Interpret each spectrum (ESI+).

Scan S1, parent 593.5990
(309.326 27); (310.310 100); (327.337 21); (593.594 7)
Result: [M+H]+ of C38H76N2O2; probably CCCCCCCCCCCCCCCCCC(=O)NCCNC(=O)CCCCCCCCCCCCCCCCC or a near isomer. Class: Fatty Acyls. Estimated probability 0.75. Observed at 397 s.
Candidates for C38H76N2O2 [M+H]+, with the chance of each: CCCCCCCCCCCCCCCCCC(=O)NCCNC(=O)CCCCCCCCCCCCCCCCC, p=75% | other, p=25%
Assigned peaks: 593.594 = C38H77N2O2+ precursor | 327.337 = C20H43N2O+ | 310.310 = C20H40NO+ | 309.326 = C20H41N2+

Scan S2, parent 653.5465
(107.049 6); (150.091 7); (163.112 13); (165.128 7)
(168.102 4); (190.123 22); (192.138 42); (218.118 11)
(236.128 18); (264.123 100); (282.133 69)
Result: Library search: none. Ranked ion formulas (unconfirmed): C38H73N2O6+ (100% of fragment height). Observed at 400 s.

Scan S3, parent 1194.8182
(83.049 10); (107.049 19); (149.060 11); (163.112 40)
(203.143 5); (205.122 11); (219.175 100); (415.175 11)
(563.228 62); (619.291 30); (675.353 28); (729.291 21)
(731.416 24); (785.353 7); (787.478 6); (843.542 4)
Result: Likely Antioxidant 1010, CC(C)(C)c1cc(CCC(=O)OCC(COC(=O)CCc2cc(C(C)(C)C)c(O)c(C(C)(C)C)c2)(COC(=O)CCc2cc(C(C)(C)C)c(O)c(C(C)(C)C)c2)COC(=O)CCc2cc(C(C)(C)C)c(O)c(C(C)(C)C)c2)cc(C(C)(C)C)c1O (C73H108O12, [M+NH4]+). Estimated probability 0.85. Observed at 402 s.
Candidates for C73H108O12 [M+NH4]+, with the chance of each: Antioxidant 1010, CC(C)(C)c1cc(CCC(=O)OCC(COC(=O)CCc2cc(C(C)(C)C)c(O)c(C(C)(C)C)c2)(COC(=O)CCc2cc(C(C)(C)C)c(O)c(C(C)(C)C)c2)COC(=O)CCc2cc(C(C)(C)C)c(O)c(C(C)(C)C)c2)cc(C(C)(C)C)c1O, p=85% | other, p=15%
Assigned peaks: 843.542 = C52H75O9+ | 787.478 = C48H67O9+ | 785.353 = C45H53O12+ | 731.416 = C44H59O9+ | 729.291 = C41H45O12+ | 675.353 = C40H51O9+ | 415.175 = C23H27O7+ | 219.175 = C15H23O+ (piece *Cc1cc(C(C)(C)C)c(O)c(C(C)(C)C)c1) | 205.122 = C13H17O2+ | 203.143 = C14H19O+ | 163.112 = C11H15O+ | 149.060 = C9H9O2+ | 107.049 = C7H7O+ hydroxybenzyl | 83.049 = C5H7O+

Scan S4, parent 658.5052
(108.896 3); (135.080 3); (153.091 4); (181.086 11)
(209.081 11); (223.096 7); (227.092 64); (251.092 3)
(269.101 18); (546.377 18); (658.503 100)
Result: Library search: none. Ranked ion formulas (unconfirmed): C40H68NO6+ (91% of fragment height). If C40H68NO6+: fragment formulas: 546.377 C32H52NO6+, 269.101 C13H17O6+, 251.092 C13H15O5+, 227.092 C11H15O5+, 223.096 C12H15O4+, 209.081 C11H13O4+, 181.086 C10H13O3+, 153.091 C9H13O2+, 135.080 C9H11O+. Observed at 403 s.

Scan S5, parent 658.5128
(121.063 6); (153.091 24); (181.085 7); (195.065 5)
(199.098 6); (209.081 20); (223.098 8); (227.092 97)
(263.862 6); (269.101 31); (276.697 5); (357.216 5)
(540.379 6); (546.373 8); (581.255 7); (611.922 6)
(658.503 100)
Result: Tentative composition C41H69O6+. The selected precursor is its M+1 isotope peak. Estimated probability 0.58. Observed at 404 s.

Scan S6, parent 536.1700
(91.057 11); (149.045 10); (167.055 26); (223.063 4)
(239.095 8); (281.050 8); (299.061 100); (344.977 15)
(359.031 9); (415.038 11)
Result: Reads as siloxane background ion. Estimated probability 0.95. Observed at 405 s.

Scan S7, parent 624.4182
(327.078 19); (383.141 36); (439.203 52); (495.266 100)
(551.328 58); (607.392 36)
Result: Tentative composition C38H59NO4P+. Estimated probability 0.64. Observed at 406 s.
Candidates for C38H55O4P [M+NH4]+, with the chance of each: CC(C)(C)c1ccc(OP(=O)(Oc2ccc(C(C)(C)C)cc2C(C)(C)C)Oc2ccc(C(C)(C)C)cc2C(C)(C)C)cc1 (in silico), p=15% | other, p=85%
Assigned peaks: 607.392 = C38H56O4P+ (NH3 lost) | 551.328 = C34H48O4P+ (C4H11N lost) | 495.266 = C30H40O4P+ | 439.203 = C26H32O4P+ | 383.141 = C22H24O4P+ | 327.078 = C18H16O4P+

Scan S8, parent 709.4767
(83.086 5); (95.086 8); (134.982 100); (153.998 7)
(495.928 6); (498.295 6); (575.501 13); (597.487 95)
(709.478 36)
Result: [M+Na]+ of C38H71O8P; probably CCCCCC=CCC=CCCCCCCCC(=O)OC(COC(=O)CCCCCCCCCCCCCCC)COP(=O)(O)OC or a near isomer. A better scan would help confirm this. Estimated probability 0.72. Observed at 408 s.
Candidates for C38H71O8P [M+Na]+, with the chance of each: CCCCCC=CCC=CCCCCCCCC(=O)OC(COC(=O)CCCCCCCCCCCCCCC)COP(=O)(O)OC, p=20% | CCCC=CCC=CCCCCCCCC(=O)OC(COC(=O)CCCCCCCCCCCCCCCCC)COP(=O)(O)OC, p=9% | CCCCCCC=CCC=CCCCCCCCC(=O)OC(COC(=O)CCCCCCCCCCCCCC)COP(=O)(O)OC, p=5% | CCCCCC=CCC=CCCCCCCCCCC(=O)OC(COC(=O)CCCCCCCCCCCCC)COP(=O)(O)OC, p=5% | CCCCCCC=CCC=CCCCCCCCCCC(=O)OC(COC(=O)CCCCCCCCCCCC)COP(=O)(O)OC, p=4% | other, p=57%
Assigned peaks: 709.478 = C38H71NaO8P+ precursor | 134.982 = CH5NaO4P+ | 95.086 = C7H11+ | 83.086 = C6H11+

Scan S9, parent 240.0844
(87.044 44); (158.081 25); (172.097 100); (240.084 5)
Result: Likely formula C9H15NO5 ([M+Na]+, ion C9H15NNaO5+). Class: Carboxylic acids and derivatives. Another ion of the same compound would help confirm this. Estimated probability 0.89. Observed at 408 s.
Assigned peaks: 240.084 = C9H15NNaO5+ precursor | 172.097 = C8H14NO3+ (CHNaO2 lost) | 158.081 = C7H12NO3+ (C2H3NaO2 lost) | 87.044 = C4H7O2+

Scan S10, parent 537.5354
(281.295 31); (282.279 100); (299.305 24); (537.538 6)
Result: [M+H]+ of C34H68N2O2; probably N-[2-(hexadecanoylamino)ethyl]hexadecanamide, CCCCCCCCCCCCCCCC(=O)NCCNC(=O)CCCCCCCCCCCCCCC or a near isomer. Class: Fatty Acyls. Estimated probability 0.73. Observed at 412 s.
Candidates for C34H68N2O2 [M+H]+, with the chance of each: N-[2-(hexadecanoylamino)ethyl]hexadecanamide, CCCCCCCCCCCCCCCC(=O)NCCNC(=O)CCCCCCCCCCCCCCC, p=73% | 2-hexyl-N-[2-(2-hexyldecanoylamino)ethyl]decanamide, CCCCCCCCC(CCCCCC)C(=O)NCCNC(=O)C(CCCCCC)CCCCCCCC, p=4% | other, p=23%
Assigned peaks: 537.538 = C34H69N2O2+ precursor | 299.305 = C18H39N2O+ | 282.279 = C18H36NO+ | 281.295 = C18H37N2+

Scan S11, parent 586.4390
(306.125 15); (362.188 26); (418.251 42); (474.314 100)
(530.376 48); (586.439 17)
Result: Likely formula C36H60NO3P ([M+H]+, ion C36H61NO3P+). Class: Benzene and substituted derivatives. Estimated probability 0.82. Observed at 418 s.
Candidates for C36H60NO3P [M+H]+, with the chance of each: CCCCN(CCCC)P(=O)(Oc1ccc(C(C)(C)C)cc1C(C)(C)C)Oc1ccc(C(C)(C)C)cc1C(C)(C)C (in silico), p=11% | CC(C)(C)c1cc(C(C)(C)C)c(OP(N)(=O)Oc2c(C(C)(C)C)cc(C(C)(C)C)cc2C(C)(C)C)c(C(C)(C)C)c1 (in silico), p=3% | other, p=86%
Assigned peaks: 586.439 = C36H61NO3P+ precursor | 530.376 = C32H53NO3P+ (C4H8 lost) | 474.314 = C28H45NO3P+ | 418.251 = C24H37NO3P+ | 362.188 = C20H29NO3P+ | 306.125 = C16H21NO3P+

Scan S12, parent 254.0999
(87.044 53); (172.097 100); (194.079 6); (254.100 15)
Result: Tentatively 2-[acetyl(2-acetyloxyethyl)amino]ethyl acetate, CC(=O)OCCN(CCOC(C)=O)C(C)=O (C10H17NO5, [M+Na]+). Class: Carboxylic acids and derivatives. Estimated probability 0.65. Observed at 419 s.
Candidates for C10H17NO5 [M+Na]+, with the chance of each: 2-[acetyl(2-acetyloxyethyl)amino]ethyl acetate, CC(=O)OCCN(CCOC(C)=O)C(C)=O, p=65% | other, p=35%
Assigned peaks: 254.100 = C10H17NNaO5+ precursor | 194.079 = C8H13NNaO3+ (C2H4O2 lost) | 172.097 = C8H14NO3+ (C2H3NaO2 lost) | 87.044 = C4H7O2+

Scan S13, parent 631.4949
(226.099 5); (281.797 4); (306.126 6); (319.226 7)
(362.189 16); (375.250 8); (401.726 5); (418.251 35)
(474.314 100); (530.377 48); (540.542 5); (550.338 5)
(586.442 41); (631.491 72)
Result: Tentative composition C37H68NaO6+. A better scan would help confirm this. Much of the strong signal is not assigned to this ion. Observed at 419 s.

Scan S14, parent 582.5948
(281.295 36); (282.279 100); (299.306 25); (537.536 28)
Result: [M+NH4]+ of C36H72N2O2; a weak lead is N-[2-(hexadecanoylamino)ethyl]octadecanamide, CCCCCCCCCCCCCCCCCC(=O)NCCNC(=O)CCCCCCCCCCCCCCC or something close to it. Estimated probability 0.65. Observed at 421 s.
Candidates for C36H72N2O2 [M+NH4]+, with the chance of each: N-[2-(hexadecanoylamino)ethyl]octadecanamide, CCCCCCCCCCCCCCCCCC(=O)NCCNC(=O)CCCCCCCCCCCCCCC, p=65% | other, p=35%
Assigned peaks: 537.536 = C34H69N2O2+ (C2H7N lost) | 299.306 = C18H39N2O+ | 282.279 = C18H36NO+ | 281.295 = C18H37N2+

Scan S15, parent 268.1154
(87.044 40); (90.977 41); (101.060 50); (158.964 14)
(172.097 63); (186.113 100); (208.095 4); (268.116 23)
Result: Likely formula C11H19NO5 ([M+Na]+, ion C11H19NNaO5+). Class: Carboxylic acids and derivatives. Another ion of the same compound would help confirm this. Estimated probability 0.81. Observed at 421 s.
Assigned peaks: 268.116 = C11H19NNaO5+ precursor | 208.095 = C9H15NNaO3+ (C2H4O2 lost) | 186.113 = C9H16NO3+ (C2H3NaO2 lost) | 172.097 = C8H14NO3+ (C3H5NaO2 lost) | 101.060 = C5H9O2+ | 87.044 = C4H7O2+

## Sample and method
Species: Zea mays
MS platform: Q-Exactive
Study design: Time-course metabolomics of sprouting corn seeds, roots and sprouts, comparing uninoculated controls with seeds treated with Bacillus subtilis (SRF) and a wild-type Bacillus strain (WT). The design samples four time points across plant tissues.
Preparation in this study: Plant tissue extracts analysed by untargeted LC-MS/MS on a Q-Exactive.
Treatment: uninoculated control
Material: root
Time: time point T4
Study: Corn Time Laps II
